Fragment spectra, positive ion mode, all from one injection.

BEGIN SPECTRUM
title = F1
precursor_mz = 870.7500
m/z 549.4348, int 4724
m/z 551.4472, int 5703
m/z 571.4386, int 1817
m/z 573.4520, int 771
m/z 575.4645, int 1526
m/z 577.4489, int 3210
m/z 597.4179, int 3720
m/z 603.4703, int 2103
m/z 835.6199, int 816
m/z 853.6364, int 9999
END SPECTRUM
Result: Ion formula probably C55H100NO6+. A better scan would help confirm this. Some main peaks are unassigned, so the spectrum may be mixed. Elutes at 1625 s.

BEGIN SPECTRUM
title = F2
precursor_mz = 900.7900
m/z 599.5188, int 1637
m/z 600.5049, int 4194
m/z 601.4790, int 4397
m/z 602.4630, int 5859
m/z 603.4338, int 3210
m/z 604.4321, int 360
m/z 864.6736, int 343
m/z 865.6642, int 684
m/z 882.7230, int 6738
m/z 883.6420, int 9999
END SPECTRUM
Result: Ion formula probably C57H104NO6+. What was isolated is the M+2 isotope of that ion. Elutes at 1630 s.

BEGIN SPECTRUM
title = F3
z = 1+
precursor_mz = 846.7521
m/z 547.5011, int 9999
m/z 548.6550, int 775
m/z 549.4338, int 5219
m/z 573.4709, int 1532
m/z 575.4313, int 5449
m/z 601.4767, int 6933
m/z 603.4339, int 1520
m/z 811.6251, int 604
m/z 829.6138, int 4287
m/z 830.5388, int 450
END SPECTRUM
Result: Composition C53H100NO6+; not identified further. A better scan would help confirm this. Some main peaks are unassigned, so the spectrum may be mixed. Elutes at 1624 s.

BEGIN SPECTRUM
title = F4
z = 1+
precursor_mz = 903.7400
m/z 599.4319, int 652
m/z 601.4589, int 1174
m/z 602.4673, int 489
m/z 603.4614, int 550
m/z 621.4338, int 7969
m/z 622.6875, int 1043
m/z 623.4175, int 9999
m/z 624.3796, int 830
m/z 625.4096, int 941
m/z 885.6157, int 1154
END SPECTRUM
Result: Composition C57H100NaO6+; not identified further. A better scan would help confirm this. Some main peaks are unassigned, so the spectrum may be mixed. Elutes at 1632 s.

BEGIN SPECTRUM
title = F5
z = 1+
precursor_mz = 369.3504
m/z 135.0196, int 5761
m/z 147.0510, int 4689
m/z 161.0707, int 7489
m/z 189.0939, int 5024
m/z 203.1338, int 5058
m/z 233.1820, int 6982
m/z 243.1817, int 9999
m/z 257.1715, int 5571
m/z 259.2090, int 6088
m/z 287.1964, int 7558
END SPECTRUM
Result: Composition C27H45+; not identified further. A better scan would help confirm this. Some main peaks are unassigned, so the spectrum may be mixed. Elutes at 1648 s.

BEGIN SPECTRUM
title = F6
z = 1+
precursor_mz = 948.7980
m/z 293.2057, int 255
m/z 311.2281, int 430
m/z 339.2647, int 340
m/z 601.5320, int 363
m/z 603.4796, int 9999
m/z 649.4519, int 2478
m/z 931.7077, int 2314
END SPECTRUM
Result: Composition C61H106NO6+; not identified further. A better scan would help confirm this. Elutes at 1636 s.

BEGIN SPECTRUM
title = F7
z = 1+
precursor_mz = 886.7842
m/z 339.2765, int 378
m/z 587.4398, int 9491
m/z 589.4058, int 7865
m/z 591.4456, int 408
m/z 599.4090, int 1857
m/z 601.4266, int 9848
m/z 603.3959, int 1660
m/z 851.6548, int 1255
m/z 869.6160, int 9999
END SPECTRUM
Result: Composition C56H104NO6+; not identified further. A better scan would help confirm this. Some main peaks are unassigned, so the spectrum may be mixed. Elutes at 1645 s.

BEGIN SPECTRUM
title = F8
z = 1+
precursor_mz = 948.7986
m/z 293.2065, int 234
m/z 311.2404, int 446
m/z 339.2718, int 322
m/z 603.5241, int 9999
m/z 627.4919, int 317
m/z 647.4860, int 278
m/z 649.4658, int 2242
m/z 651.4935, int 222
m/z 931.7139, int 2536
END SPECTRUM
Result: Ion formula probably C61H106NO6+. (p = 0.83). Elutes at 1644 s.
Annotated peaks: m/z 603.5241 C38H69NO4+•

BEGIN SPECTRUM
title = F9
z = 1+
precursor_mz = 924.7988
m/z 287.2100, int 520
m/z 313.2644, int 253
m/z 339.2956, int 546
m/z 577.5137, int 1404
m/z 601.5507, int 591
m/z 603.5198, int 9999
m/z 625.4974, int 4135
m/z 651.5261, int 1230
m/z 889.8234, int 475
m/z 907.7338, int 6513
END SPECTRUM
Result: Ion formula probably C59H106NO6+. A better scan would help confirm this. Elutes at 1650 s.

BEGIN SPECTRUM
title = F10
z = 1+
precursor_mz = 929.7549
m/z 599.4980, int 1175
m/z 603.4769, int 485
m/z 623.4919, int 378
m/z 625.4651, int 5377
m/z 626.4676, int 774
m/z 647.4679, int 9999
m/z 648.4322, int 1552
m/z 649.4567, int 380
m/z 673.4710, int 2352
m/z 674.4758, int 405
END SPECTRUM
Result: Composition C59H102NaO6+; not identified further. A better scan would help confirm this. Elutes at 1648 s.

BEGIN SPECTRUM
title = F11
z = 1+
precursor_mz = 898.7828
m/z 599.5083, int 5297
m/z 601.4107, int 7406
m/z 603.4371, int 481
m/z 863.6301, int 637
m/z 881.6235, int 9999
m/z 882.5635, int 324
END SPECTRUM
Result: Ion formula probably C57H104NO6+. Some main peaks are unassigned, so the spectrum may be mixed. Elutes at 1629 s.

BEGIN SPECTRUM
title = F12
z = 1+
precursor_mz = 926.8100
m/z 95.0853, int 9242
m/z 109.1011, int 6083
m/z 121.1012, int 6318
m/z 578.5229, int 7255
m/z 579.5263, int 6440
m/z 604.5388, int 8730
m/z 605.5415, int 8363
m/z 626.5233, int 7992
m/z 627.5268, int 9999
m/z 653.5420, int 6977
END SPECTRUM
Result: Composition C59H106NO6+; not identified further. What was isolated is the M+2 isotope of that ion. (p = 0.96). Elutes at 1646 s.

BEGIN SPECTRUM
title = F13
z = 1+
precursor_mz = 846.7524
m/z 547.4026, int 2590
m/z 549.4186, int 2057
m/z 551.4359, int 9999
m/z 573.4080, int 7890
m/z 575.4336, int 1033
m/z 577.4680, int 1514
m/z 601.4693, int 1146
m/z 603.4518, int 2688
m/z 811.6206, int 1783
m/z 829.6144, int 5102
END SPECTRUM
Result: Composition C53H100NO6+; not identified further. A better scan would help confirm this. Some main peaks are unassigned, so the spectrum may be mixed. Elutes at 1641 s.

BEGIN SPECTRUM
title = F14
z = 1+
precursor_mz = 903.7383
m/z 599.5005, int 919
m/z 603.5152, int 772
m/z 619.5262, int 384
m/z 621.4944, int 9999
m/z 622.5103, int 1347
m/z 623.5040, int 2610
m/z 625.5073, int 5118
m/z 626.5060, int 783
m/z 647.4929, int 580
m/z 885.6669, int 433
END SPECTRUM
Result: Ion formula probably C57H100NaO6+. Elutes at 1642 s.

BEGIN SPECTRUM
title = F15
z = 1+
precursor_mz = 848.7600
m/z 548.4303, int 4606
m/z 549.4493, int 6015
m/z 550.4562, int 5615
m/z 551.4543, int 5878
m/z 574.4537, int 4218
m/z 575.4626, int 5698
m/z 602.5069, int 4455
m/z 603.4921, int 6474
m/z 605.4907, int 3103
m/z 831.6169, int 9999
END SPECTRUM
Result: Composition C53H100NO6+; not identified further. What was isolated is the M+2 isotope of that ion. Elutes at 1634 s.

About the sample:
Source: Homo sapiens
Mass spectrometer: LTQ Velos ETD
Study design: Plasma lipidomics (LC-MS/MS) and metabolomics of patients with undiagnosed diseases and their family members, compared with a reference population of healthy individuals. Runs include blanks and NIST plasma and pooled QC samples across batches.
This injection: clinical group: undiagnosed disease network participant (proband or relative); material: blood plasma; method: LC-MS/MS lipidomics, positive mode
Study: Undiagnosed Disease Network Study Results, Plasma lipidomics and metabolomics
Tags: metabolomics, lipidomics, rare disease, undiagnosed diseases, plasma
